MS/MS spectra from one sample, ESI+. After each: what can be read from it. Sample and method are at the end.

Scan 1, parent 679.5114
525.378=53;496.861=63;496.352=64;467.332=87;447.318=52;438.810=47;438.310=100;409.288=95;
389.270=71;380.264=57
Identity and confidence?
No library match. Formula: undetermined. tR 657 s.

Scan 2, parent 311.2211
294.214=27;293.211=100 <C18H29O3+>;266.034=9;177.125=11;161.129=8;121.065=8 <C8H9O+>;117.075=8;111.080=8 <C7H11O+>;
105.068=11;79.055=9
Best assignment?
Ion C18H31O4+, likely [M+H]+ of C18H30O4; structure open. tR 379 s.

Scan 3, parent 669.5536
349.231=2;348.278=2;348.221=4;347.273=22;347.218=18 <C19H32NaO4+>;346.271=100 <C20H37NNaO2+>
Which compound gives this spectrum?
Ion formula probably C40H74N2NaO4+. tR 433 s.

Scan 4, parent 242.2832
242.281=26 <precursor>;188.226=10;186.221=41 <C12H28N+>;184.204=28;158.963=10;142.158=100 <C9H20N+>;132.991=10;114.957=24;
100.111=37 <C6H14N+>;84.952=14
Identity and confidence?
[M]+ of C16H36N; best candidate, uncertain: Tetrabutylammonium, CCCC[N+](CCCC)(CCCC)CCCC. This scan alone may not settle the call. tR 729 s.
Candidates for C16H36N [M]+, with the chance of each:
- Tetrabutylammonium, CCCC[N+](CCCC)(CCCC)CCCC: 0.52
- tributyl(2-methylpropyl)azanium, CCCC[N+](CCCC)(CCCC)CC(C)C: 0.06
- dibutyl-bis(2-methylpropyl)azanium, CCCC[N+](CCCC)(CC(C)C)CC(C)C: 0.04
- not listed: 0.38

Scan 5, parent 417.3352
263.928=7;177.088=8;160.083=6;151.078=6;138.063=13;137.059=100 <C8H9O2+>;121.066=6;109.064=11 <C7H9O+>;
95.086=7 <C7H11+>;79.059=6
Annotation?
Ion formula probably C27H45O3+. tR 449 s.

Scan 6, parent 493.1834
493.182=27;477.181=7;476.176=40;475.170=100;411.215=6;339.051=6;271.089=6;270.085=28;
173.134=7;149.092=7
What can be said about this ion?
Ion C26H30NaO8+, likely [M+Na]+ of C26H30O8; structure open. tR 380 s.

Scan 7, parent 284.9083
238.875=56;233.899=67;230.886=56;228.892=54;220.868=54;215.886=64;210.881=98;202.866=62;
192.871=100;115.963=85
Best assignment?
Reads as inorganic or metal-containing ion. tR 833 s.

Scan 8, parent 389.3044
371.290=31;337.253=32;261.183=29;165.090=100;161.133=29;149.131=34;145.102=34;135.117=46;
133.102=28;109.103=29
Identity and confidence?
The ion is C25H41O3+. tR 422 s.

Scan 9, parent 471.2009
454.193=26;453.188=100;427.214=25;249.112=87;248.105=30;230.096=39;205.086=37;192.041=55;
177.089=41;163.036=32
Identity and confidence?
The ion is C26H31O8+. Another ion of the same compound would help confirm this. tR 382 s.

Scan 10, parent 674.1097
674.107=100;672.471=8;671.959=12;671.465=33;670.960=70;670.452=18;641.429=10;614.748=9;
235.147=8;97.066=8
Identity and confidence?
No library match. Formula: undetermined. tR 529 s.

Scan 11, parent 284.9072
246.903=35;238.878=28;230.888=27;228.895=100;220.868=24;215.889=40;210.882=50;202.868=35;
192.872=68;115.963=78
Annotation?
Reads as inorganic or metal-containing ion. tR 737 s.

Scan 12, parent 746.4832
746.483=100 <precursor>;697.783=3;541.332=2;521.323=2;505.297=2;460.278=2;424.265=2;352.204=2 <C26H26N+>;
177.107=2;115.075=2 <C6H11O2+>
Identity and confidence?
Ion formula probably C42H68NO10+. tR 596 s.
Candidates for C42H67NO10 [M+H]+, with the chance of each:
- Spinosyn D, CCC1CCCC(OC2CCC(N(C)C)C(C)O2)C(C)C(=O)C2=CC3C(C=C(C)C4CC(OC5OC(C)C(OC)C(OC)C5OC)CC43)C2CC(=O)O1: 0.26
- not listed: 0.74

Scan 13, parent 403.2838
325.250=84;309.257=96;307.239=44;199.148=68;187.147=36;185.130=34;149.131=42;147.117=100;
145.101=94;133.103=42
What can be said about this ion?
The ion is C25H39O4+. This scan alone may not settle the call. tR 409 s.

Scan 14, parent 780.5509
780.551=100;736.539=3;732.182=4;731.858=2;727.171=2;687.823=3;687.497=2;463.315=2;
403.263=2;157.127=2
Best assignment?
Ion formula probably C42H80NNaO8P+. tR 606 s.

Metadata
Source: Mus musculus
MS platform: maXis
Study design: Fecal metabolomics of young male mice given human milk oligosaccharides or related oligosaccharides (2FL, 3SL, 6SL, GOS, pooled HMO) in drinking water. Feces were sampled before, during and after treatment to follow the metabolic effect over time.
Sample metadata: treatment: 2FL in drinking water; treatment stage: Treatment; time: day of treatment: d7; method: C18 reverse phase, positive ESI LC-MS/MS; material: feces
